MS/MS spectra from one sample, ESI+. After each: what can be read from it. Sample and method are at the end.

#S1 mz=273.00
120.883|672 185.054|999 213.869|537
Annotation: Reads as inorganic or metal-containing ion. A better scan would help confirm this. Retention time: 8 s.

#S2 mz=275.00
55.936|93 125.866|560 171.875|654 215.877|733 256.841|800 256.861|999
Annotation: Reads as inorganic or metal-containing ion. A better scan would help confirm this. Retention time: 8 s.

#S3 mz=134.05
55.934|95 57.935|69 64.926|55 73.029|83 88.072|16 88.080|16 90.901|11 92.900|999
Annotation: Reads as inorganic or metal-containing ion. A better scan would help confirm this. Retention time: 9 s.

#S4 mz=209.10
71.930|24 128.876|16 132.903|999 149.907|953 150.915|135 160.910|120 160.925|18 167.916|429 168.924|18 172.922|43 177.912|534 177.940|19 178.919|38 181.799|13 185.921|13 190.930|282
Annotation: Reads as inorganic or metal-containing ion. Retention time: 7 s.

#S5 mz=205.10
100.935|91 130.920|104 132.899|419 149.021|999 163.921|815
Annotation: Reads as inorganic or metal-containing ion. A better scan would help confirm this. Retention time: 9 s.

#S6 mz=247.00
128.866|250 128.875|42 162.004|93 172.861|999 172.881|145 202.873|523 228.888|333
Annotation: Reads as inorganic or metal-containing ion. Retention time: 8 s.

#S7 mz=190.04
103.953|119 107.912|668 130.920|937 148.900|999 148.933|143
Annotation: Reads as inorganic or metal-containing ion. A better scan would help confirm this. Retention time: 8 s.

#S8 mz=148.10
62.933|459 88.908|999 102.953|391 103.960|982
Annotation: Reads as inorganic or metal-containing ion. A better scan would help confirm this. Retention time: 9 s.

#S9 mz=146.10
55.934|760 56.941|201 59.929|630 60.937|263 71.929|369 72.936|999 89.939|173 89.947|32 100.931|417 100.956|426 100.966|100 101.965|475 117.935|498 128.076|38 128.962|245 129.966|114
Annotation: Reads as inorganic or metal-containing ion. Retention time: 9 s.

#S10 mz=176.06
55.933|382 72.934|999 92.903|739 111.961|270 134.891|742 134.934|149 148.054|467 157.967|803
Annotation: Reads as inorganic or metal-containing ion. A better scan would help confirm this. Retention time: 8 s.

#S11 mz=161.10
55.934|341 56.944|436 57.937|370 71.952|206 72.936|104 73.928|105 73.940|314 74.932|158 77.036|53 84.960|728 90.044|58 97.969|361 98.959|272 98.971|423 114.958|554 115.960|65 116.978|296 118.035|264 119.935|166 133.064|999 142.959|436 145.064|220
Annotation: Reads as inorganic or metal-containing ion. A better scan would help confirm this. Retention time: 9 s.

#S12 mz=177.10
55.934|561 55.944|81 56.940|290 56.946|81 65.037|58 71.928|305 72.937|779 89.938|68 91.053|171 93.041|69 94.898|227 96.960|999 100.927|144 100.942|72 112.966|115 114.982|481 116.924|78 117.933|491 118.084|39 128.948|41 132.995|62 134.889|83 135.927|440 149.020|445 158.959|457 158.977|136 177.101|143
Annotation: Reads as inorganic or metal-containing ion. Retention time: 9 s.

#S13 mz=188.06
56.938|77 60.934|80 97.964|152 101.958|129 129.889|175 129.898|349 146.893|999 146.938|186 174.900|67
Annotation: Reads as inorganic or metal-containing ion. Retention time: 8 s.

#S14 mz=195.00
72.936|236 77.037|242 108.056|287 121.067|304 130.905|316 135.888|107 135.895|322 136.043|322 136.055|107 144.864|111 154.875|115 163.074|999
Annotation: Reads as inorganic or metal-containing ion. A better scan would help confirm this. Retention time: 7 s.

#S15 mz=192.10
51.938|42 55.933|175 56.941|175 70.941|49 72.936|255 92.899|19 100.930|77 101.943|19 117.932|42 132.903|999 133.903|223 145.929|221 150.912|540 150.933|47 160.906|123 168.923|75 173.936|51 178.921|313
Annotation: Reads as inorganic or metal-containing ion. Retention time: 9 s.

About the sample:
Organism or sample type: Mus musculus
Instrument: ABI Sciex 5600 TripleTOF
Genotype: wild type
Treatment: none (chow diet)
Material: serum
This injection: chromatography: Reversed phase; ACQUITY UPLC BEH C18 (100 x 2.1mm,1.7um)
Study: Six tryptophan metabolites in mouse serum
